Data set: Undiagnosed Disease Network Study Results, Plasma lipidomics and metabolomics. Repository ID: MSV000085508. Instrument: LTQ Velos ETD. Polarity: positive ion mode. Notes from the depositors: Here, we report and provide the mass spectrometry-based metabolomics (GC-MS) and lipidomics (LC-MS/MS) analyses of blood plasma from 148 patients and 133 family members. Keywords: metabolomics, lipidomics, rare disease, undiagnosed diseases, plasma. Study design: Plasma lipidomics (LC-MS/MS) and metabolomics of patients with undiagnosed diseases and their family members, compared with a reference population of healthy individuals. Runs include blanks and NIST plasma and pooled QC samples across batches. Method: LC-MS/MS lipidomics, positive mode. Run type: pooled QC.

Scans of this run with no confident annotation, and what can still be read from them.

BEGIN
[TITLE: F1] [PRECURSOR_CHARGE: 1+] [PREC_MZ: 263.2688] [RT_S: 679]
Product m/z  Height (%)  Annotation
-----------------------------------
   104.9921           3
   132.1383         100 C7H18NO+ loss of C7H17NO
   146.1541           2
   217.1221           2
   217.1593           2
   245.1533           4
END
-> Tentative composition C14H35N2O2+.

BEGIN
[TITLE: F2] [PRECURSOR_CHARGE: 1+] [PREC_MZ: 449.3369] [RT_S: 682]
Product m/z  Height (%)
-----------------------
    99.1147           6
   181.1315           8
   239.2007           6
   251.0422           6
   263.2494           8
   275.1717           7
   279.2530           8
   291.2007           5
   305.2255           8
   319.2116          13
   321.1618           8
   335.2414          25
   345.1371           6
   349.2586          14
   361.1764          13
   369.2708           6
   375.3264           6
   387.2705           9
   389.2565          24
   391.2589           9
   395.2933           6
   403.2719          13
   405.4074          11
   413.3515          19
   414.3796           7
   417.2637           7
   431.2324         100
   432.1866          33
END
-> Tentative composition C26H45N2O4+. A better scan would help confirm this. Much of the strong signal is not assigned to this ion.

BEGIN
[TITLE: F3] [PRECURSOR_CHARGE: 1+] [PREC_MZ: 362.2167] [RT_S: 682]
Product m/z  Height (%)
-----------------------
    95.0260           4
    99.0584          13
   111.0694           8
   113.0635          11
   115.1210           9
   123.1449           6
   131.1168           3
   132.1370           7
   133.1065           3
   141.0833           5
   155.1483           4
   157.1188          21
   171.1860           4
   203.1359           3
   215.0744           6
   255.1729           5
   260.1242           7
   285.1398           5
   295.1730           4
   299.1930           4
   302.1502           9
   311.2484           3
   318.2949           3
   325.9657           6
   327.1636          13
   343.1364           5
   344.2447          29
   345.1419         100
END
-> Composition C17H32NO7+; not identified further. A better scan would help confirm this. Much of the strong signal is not assigned to this ion.

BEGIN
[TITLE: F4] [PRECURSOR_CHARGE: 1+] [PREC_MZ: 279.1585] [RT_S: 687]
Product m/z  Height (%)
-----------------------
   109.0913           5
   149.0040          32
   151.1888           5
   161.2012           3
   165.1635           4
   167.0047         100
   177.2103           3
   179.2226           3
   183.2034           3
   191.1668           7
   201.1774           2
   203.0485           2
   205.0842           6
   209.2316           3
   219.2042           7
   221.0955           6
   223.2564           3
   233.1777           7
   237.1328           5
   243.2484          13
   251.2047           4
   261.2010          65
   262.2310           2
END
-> Composition C16H23O4+; not identified further. A better scan would help confirm this. Much of the strong signal is not assigned to this ion.

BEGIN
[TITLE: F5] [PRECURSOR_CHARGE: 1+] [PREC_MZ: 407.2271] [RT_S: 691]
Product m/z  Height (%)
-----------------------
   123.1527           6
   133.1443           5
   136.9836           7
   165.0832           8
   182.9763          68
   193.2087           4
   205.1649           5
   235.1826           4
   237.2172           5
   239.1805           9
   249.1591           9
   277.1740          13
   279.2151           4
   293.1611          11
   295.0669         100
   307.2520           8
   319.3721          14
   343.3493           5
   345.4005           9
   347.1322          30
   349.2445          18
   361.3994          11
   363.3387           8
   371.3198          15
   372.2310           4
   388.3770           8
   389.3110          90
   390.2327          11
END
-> Tentative composition C20H39O4S2+. A better scan would help confirm this. Much of the strong signal is not assigned to this ion.

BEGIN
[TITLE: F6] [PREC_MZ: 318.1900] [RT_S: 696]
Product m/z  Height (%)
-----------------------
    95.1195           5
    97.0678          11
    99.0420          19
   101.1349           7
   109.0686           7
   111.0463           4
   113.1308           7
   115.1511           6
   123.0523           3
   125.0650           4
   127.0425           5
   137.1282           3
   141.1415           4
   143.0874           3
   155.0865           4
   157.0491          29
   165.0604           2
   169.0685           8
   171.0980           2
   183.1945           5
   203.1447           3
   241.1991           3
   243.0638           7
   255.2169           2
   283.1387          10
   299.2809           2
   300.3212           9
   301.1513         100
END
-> Composition C15H28NO6+; not identified further. A better scan would help confirm this.

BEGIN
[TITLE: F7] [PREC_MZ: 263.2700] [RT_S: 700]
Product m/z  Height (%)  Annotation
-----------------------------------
   104.9922           9
   132.1384         100 C7H18NO+ loss of C7H17NO
   217.1590           2
   245.1175           3
   245.1535           5
END
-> Tentative composition C14H35N2O2+.

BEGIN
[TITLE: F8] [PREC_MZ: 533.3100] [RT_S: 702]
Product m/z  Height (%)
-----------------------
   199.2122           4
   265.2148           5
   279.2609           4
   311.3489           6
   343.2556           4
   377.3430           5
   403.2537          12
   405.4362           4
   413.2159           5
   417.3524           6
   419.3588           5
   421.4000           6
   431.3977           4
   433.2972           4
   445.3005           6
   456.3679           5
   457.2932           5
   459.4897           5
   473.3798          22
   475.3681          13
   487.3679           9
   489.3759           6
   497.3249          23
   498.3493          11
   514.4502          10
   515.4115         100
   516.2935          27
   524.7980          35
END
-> Tentative composition C30H45O8+. A better scan would help confirm this. Much of the strong signal is not assigned to this ion.

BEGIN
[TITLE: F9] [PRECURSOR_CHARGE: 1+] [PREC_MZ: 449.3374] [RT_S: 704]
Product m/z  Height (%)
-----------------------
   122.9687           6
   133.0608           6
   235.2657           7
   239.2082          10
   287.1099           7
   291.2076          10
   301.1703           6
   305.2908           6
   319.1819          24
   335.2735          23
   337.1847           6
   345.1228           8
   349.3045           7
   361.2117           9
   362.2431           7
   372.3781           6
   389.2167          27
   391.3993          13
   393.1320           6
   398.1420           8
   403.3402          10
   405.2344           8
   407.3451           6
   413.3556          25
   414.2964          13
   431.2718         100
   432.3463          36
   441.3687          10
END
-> Tentative composition C26H45N2O4+. A better scan would help confirm this. Much of the strong signal is not assigned to this ion.

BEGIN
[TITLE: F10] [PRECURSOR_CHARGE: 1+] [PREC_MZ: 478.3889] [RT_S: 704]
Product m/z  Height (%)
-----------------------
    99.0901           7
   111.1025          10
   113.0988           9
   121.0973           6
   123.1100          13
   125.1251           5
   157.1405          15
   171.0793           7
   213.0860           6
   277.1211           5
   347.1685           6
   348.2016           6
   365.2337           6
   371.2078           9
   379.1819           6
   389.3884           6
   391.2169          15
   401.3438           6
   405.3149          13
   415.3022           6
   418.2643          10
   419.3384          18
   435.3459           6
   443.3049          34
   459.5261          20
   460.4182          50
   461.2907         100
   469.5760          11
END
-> Tentative composition C29H52NO4+. A better scan would help confirm this. Much of the strong signal is not assigned to this ion.

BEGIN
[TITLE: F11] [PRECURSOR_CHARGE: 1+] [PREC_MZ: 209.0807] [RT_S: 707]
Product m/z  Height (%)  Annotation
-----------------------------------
   100.1119          21
   107.0853           4 C8H11+ loss of C3H2O4
   109.0647           4 C7H9O+ loss of C4H4O3
   113.0596           7 C6H9O2+ loss of C5H4O2
   121.1011           8 C9H13+ loss of C2O4
   123.0804           9 C8H11O+ loss of C3H2O3
   135.0805          11 C9H11O+ loss of C2H2O3
   135.1170          11
   139.1116           5
   139.1231           6
   145.1014           5
   149.0234         100 C8H5O3+ loss of C3H8O
   149.0962          12
   149.1329           5
   151.0753          17 C9H11O2+ loss of C2H2O2
   151.1118           4
   153.1388           4
   163.0757           4 C10H11O2+ loss of CH2O2
   163.1119          17
   163.1488           3
   167.0700           3
   167.1067          11
   167.1433           3
   182.1902          12
   191.0713           3
   191.1069          14
   191.1432           7
   209.0800          27 C11H13O4+ (precursor)
END
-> Tentative composition C11H13O4+.

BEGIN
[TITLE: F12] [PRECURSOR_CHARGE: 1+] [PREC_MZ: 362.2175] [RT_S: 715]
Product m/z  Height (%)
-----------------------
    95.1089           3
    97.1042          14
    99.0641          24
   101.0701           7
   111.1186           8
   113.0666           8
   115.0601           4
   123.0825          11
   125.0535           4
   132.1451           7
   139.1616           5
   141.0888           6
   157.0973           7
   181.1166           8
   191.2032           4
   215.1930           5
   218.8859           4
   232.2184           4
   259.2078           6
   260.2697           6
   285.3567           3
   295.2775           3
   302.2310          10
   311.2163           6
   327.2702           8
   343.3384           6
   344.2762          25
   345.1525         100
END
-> Composition C17H32NO7+; not identified further. A better scan would help confirm this. Much of the strong signal is not assigned to this ion.

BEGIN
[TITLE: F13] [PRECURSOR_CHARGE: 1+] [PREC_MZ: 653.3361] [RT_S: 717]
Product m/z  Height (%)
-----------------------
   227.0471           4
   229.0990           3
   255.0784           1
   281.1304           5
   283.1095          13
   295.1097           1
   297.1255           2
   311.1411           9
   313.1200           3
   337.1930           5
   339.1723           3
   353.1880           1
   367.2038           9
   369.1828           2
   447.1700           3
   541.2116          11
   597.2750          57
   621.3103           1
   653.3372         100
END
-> Mass differences fit C4H8 to 597.2750. Ranked ion formulas (unconfirmed): C34H55O8P2+, score 0.63. If right, neutral C34H54O8P2, [M+H]+. Under C34H55O8P2+: main product ions: 597.2750 C30H47O8P2+, 541.2116 C26H39O8P2+, 447.1700 C20H33O7P2+, 369.1828 C19H30O5P+, 367.2038 C20H32O4P+, 339.1723 C18H28O4P+, 337.1930 C19H30O3P+, 313.1200 C15H22O5P+, 311.1411 C16H24O4P+, 283.1095 C14H20O4P+, 281.1304 C15H22O3P+, 229.0990 C11H18O3P+, 227.0471 C10H12O4P+. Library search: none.

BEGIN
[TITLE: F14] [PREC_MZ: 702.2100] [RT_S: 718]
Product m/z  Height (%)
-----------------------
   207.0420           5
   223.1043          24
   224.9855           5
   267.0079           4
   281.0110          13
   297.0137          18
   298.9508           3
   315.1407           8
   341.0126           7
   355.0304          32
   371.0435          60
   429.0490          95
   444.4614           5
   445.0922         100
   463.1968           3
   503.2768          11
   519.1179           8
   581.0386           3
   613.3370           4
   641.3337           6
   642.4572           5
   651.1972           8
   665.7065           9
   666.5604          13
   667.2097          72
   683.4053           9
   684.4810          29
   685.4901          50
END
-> Reads as siloxane background ion. A better scan would help confirm this.

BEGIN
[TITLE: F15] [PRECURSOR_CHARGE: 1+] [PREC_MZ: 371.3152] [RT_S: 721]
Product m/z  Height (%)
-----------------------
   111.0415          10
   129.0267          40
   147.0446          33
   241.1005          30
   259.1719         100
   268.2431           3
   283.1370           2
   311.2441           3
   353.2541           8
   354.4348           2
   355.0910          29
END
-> Composition C22H43O4+; not identified further. A better scan would help confirm this. Much of the strong signal is not assigned to this ion.

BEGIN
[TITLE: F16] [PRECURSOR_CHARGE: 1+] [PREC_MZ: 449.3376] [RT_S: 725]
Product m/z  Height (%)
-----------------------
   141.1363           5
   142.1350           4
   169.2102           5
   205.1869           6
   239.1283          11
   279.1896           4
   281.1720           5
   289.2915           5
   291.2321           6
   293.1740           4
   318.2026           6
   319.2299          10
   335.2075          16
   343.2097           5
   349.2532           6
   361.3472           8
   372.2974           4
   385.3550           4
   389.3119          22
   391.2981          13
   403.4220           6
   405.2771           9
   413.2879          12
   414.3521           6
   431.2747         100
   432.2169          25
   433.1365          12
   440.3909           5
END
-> Tentative composition C26H45N2O4+. A better scan would help confirm this. Much of the strong signal is not assigned to this ion.

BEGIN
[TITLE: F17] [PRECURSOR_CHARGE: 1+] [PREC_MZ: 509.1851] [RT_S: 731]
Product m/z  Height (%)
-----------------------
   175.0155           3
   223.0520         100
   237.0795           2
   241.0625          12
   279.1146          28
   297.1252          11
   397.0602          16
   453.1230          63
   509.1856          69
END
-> Reads as metal adduct ion.

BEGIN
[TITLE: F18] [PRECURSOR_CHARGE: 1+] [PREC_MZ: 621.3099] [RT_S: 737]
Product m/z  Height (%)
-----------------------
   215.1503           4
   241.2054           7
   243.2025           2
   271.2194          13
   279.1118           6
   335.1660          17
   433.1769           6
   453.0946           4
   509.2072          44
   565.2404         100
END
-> Composition C33H51O7P2+; not identified further. A better scan would help confirm this. Much of the strong signal is not assigned to this ion.

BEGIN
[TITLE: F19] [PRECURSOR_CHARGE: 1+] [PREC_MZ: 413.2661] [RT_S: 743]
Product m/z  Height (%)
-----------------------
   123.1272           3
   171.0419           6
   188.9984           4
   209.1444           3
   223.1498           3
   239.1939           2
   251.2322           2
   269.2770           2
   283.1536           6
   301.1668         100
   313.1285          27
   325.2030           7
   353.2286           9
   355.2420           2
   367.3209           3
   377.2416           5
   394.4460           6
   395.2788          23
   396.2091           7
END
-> Tentative composition C24H38NaO4+. A better scan would help confirm this. Much of the strong signal is not assigned to this ion.
